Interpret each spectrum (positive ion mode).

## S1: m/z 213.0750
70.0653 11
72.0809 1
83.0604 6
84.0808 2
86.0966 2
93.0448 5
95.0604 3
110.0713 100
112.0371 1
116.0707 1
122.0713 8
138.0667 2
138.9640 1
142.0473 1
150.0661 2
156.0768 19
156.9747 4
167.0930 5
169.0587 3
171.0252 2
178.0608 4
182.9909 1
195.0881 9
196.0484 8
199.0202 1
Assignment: Tentatively Arginine, NC(N)=NCCCC(N)C(=O)O or a related isomer (C6H14N4O2, [M+K]+). Class: Carboxylic acids and derivatives. Estimated probability 0.58. Eluted at 0.3 min.
Annotated peaks: 70.0653 C4H8N+; 83.0604 C4H7N2+; 93.0448 C5H5N2+; 110.0713 C5H8N3+; 122.0713 C6H8N3+ (H6KNO2 lost); 156.0768 C6H10N3O2+ (H4KN lost); 196.0484 C6H11KN3O2+ (NH3 lost)
Candidates for C6H14N4O2 [M+K]+, with the chance of each: 0.33 Arginine, NC(N)=NCCCC(N)C(=O)O; 0.67 none of these

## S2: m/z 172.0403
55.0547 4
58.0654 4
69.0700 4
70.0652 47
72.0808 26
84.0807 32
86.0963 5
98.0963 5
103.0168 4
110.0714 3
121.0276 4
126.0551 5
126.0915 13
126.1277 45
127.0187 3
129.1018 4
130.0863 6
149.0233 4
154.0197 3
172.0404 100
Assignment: Tentatively Methionine, CSCCC(N)C(=O)O (C5H11NO2S, [M+Na]+). Estimated probability 0.65. Eluted at 0.3 min.
Annotated peaks: 55.0547 C4H7+; 58.0654 C3H8N+; 69.0700 C5H9+; 70.0652 C4H8N+; 72.0808 C4H10N+ (CHNaO2S lost); 84.0807 C5H10N+ (HNaO2S lost); 127.0187 C4H8NaOS+ (CH3NO lost); 172.0404 C5H11NNaO2S+ (precursor)
Candidates for C5H11NO2S [M+Na]+, with the chance of each: 0.65 Methionine, CSCCC(N)C(=O)O; 0.35 none of these

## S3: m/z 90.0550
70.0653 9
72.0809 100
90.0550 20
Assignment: The ion is C3H8NO2+. May be an in-source fragment. Much of the strong signal is not assigned to this ion. Eluted at 0.4 min.

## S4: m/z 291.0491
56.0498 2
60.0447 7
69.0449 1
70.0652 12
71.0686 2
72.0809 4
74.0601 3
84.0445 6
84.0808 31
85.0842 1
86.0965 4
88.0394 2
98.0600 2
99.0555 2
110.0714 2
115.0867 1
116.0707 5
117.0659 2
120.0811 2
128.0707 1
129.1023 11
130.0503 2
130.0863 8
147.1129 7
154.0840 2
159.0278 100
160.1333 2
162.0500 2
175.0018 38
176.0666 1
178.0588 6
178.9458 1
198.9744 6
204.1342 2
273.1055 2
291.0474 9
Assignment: Tentatively Deoxyinosine, O=c1[nH]cnc2c1ncn2C1CC(O)C(CO)O1 or a related isomer (C10H12N4O4, [M+K]+). Another ion of the same compound would help confirm this. Estimated probability 0.52. Eluted at 0.3 min.
Annotated peaks: 60.0447 C2H6NO+; 70.0652 C4H8N+; 84.0445 C4H6NO+; 84.0808 C5H10N+; 116.0707 C5H10NO2+; 291.0474 C10H12KN4O4+ (precursor)

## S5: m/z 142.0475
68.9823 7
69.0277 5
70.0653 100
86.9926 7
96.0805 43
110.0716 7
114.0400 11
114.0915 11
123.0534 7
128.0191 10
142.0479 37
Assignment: Best ion formula, uncertain: C4H9NNaO3+. Estimated probability 0.73. Eluted at 0.3 min.
Candidates for C4H9NO3 [M+Na]+, with the chance of each: 0.39 threonine, CC(O)C(N)C(=O)O; 0.61 none of these

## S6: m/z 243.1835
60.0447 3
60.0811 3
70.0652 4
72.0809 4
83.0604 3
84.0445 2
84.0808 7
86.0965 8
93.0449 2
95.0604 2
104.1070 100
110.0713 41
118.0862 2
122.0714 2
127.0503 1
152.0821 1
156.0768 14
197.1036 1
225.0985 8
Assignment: Fragments with one fitting formula: 156.0768 C6H10N3O2+, 110.0713 C5H8N3+, 104.1070 C5H14NO+, 86.0965 C5H12N+, 84.0808 C5H10N+. Formula: undetermined. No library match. Eluted at 0.4 min.

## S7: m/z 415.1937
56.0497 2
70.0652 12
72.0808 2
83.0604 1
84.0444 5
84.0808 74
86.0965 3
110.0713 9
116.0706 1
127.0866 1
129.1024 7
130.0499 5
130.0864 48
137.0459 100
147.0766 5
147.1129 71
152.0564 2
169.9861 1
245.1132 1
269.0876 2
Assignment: Fragments with one fitting formula: 147.1129 C6H15N2O2+, 147.0766 C5H11N2O3+, 137.0459 C5H5N4O+, 130.0864 C6H12NO2+, 129.1024 C6H13N2O+, 110.0713 C5H8N3+, 84.0808 C5H10N+, 70.0652 C4H8N+. Tentative formulas, best first: C16H27N6O7+, score 0.35. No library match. Eluted at 0.5 min.

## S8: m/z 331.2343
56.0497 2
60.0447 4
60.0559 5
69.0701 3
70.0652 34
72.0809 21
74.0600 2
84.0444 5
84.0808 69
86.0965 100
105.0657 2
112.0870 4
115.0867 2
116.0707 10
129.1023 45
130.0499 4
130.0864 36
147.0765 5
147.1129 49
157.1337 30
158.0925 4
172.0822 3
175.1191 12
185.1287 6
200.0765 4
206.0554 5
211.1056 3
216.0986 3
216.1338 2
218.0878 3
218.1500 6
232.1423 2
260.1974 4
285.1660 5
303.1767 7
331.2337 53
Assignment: Tentatively alanylisoleucyllysine, CCC(C)C(NC(=O)C(C)N)C(=O)NC(CCCCN)C(=O)O or a related isomer (C15H30N4O4, [M+H]+). Class: Polypeptides. Estimated probability 0.51. Eluted at 0.4 min.
Annotated peaks: 60.0447 C2H6NO+; 70.0652 C4H8N+; 72.0809 C4H10N+; 84.0444 C4H6NO+; 84.0808 C5H10N+; 86.0965 C5H12N+; 116.0707 C5H10NO2+; 129.1023 C6H13N2O+; 130.0864 C6H12NO2+; 147.0765 C5H11N2O3+; 147.1129 C6H15N2O2+; 157.1337 C8H17N2O+; 175.1191 C6H15N4O2+; 185.1287 C9H17N2O2+; 218.1500 C9H20N3O3+; 331.2337 C15H31N4O4+ (precursor)
Candidates for C15H30N4O4 [M+H]+, with the chance of each: 0.08 alanylisoleucyllysine, CCC(C)C(NC(=O)C(C)N)C(=O)NC(CCCCN)C(=O)O; 0.06 alanylleucyllysine, CC(C)CC(NC(=O)C(C)N)C(=O)NC(CCCCN)C(=O)O; 0.86 none of these

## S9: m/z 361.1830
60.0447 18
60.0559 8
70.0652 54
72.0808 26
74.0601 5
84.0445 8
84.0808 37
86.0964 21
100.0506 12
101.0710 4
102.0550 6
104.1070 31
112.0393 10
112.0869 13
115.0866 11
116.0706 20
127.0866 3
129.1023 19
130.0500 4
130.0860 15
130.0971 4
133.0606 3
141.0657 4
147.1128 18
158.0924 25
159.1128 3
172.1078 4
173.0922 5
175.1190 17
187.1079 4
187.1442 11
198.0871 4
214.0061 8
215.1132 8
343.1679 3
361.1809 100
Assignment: Fragments with one fitting formula: 173.0922 C7H13N2O3+, 172.1078 C7H14N3O2+, 159.1128 C7H15N2O2+, 158.0924 C6H12N3O2+, 147.1128 C6H15N2O2+, 141.0657 C6H9N2O2+, 130.0971 C5H12N3O+, 130.0860 C6H12NO2+, 130.0500 C5H8NO3+, 129.1023 C6H13N2O+, 127.0866 C6H11N2O+, 116.0706 C5H10NO2+, 115.0866 C5H11N2O+, 112.0869 C5H10N3+, 112.0393 C5H6NO2+, 104.1070 C5H14NO+, 102.0550 C4H8NO2+, 101.0710 C4H9N2O+, 100.0506 C3H6N3O+, 86.0964 C5H12N+, 84.0808 C5H10N+, 84.0445 C4H6NO+, 74.0601 C3H8NO+, 72.0808 C4H10N+, 70.0652 C4H8N+, 60.0447 C2H6NO+. Tentative formulas, best first: C13H25N6O6+, score 0.28. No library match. Eluted at 0.3 min.

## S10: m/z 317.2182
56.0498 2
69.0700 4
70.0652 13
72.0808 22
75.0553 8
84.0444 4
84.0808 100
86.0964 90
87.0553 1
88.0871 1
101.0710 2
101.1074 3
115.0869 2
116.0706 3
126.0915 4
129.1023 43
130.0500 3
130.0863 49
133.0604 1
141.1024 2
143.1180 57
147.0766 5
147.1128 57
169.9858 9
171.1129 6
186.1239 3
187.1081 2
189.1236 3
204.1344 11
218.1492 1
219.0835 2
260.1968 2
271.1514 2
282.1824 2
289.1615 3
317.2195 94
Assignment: Tentatively isoleucylglycyllysine, CCC(C)C(N)C(=O)NCC(=O)NC(CCCCN)C(=O)O or a related isomer (C14H28N4O4, [M+H]+). Class: Polypeptides. Estimated probability 0.51. Eluted at 0.3 min.
Annotated peaks: 70.0652 C4H8N+; 72.0808 C4H10N+; 75.0553 C2H7N2O+; 84.0444 C4H6NO+; 84.0808 C5H10N+; 86.0964 C5H12N+; 129.1023 C6H13N2O+; 130.0863 C6H12NO2+; 143.1180 C7H15N2O+; 147.0766 C5H11N2O3+; 147.1128 C6H15N2O2+; 171.1129 C8H15N2O2+; 204.1344 C8H18N3O3+; 317.2195 C14H29N4O4+ (precursor)
Candidates for C14H28N4O4 [M+H]+, with the chance of each: 0.09 leucylglycyllysine, CC(C)CC(N)C(=O)NCC(=O)NC(CCCCN)C(=O)O; 0.07 isoleucylglycyllysine, CCC(C)C(N)C(=O)NCC(=O)NC(CCCCN)C(=O)O; 0.04 glycylisoleucyllysine, CCC(C)C(NC(=O)CN)C(=O)NC(CCCCN)C(=O)O; 0.80 none of these

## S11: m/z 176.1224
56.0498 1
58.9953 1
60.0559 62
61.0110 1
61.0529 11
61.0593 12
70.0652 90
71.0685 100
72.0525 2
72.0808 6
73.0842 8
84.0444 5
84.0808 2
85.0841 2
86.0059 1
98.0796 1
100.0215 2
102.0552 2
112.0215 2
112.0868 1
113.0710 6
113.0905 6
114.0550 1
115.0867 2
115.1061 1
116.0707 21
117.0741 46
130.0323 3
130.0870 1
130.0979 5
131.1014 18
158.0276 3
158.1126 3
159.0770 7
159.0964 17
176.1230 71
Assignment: The ion is C6H15N4O2+. The selected precursor is its M+1 isotope peak. Eluted at 0.4 min.

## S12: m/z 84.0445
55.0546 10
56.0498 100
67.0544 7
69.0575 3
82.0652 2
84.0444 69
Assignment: C4H6NO+; most likely C4H5NO as [M+H]+. No structure assigned. Estimated probability 0.80. Eluted at 0.4 min.
Annotated peaks: 56.0498 C3H6N+ (CO lost); 84.0444 C4H6NO+ (precursor)

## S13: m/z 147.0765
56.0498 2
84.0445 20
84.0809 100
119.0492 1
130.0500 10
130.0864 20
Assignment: The ion is C5H11N2O3+. Eluted at 0.4 min.

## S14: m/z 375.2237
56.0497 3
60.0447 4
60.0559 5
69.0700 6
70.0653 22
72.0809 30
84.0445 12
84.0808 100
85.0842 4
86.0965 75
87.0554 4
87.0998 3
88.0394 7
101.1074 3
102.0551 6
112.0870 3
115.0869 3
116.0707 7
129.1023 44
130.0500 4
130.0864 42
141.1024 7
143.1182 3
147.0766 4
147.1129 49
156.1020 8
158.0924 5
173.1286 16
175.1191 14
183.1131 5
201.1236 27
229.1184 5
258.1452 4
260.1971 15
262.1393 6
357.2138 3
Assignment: Tentative formulas, best first: C16H31N4O6+, score 0.89. If right, neutral C16H30N4O6, [M+H]+. If C16H31N4O6+: fragment formulas: 262.1393 C10H20N3O5+, 260.1971 C12H26N3O3+, 229.1184 C10H17N2O4+, 201.1236 C9H17N2O3+, 183.1131 C9H15N2O2+, 175.1191 C6H15N4O2+, 173.1286 C8H17N2O2+, 158.0924 C6H12N3O2+, 156.1020 C8H14NO2+, 147.1129 C6H15N2O2+, 147.0766 C5H11N2O3+, 141.1024 C7H13N2O+, 130.0864 C6H12NO2+, 129.1023 C6H13N2O+, 116.0707 C5H10NO2+, 102.0551 C4H8NO2+, 88.0394 C3H6NO2+, 87.0554 C3H7N2O+, 86.0965 C5H12N+, 84.0808 C5H10N+, 84.0445 C4H6NO+, 72.0809 C4H10N+, 70.0653 C4H8N+, 69.0700 C5H9+. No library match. Eluted at 0.4 min.

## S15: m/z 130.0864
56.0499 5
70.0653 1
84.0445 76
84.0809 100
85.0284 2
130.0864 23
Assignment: Tentatively Pipecolic acid, O=C(O)C1CCCCN1 (C6H11NO2, [M+H]+). Class: Carboxylic acids and derivatives. Estimated probability 0.70. Eluted at 0.4 min.
Annotated peaks: 56.0499 C3H6N+ (C3H6O2 lost); 84.0445 C4H6NO+ (C2H6O lost); 84.0809 C5H10N+ (CH2O2 lost); 130.0864 C6H12NO2+ (precursor)
Candidates for C6H11NO2 [M+H]+, with the chance of each: 0.70 Pipecolic acid, O=C(O)C1CCCCN1; 0.30 none of these

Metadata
Species: Mus musculus
Acquired on: Q Exactive
Study design: Small intestine tissue and luminal contents from mice infected with Trypanosoma cruzi (Chagas disease) or uninfected were profiled by untargeted LC-MS/MS. Samples were collected at 12 and 89 days post infection along intestinal positions.
Treatment: Trypanosoma cruzi infection
Method: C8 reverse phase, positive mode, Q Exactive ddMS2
Setting: jejunum
Health: Chagas disease
Distance from anus: 35 cm
Time: 89 days post infection
Material: small intestine tissue
Data set: Mice GIMap Small-Intestine Positive
MassIVE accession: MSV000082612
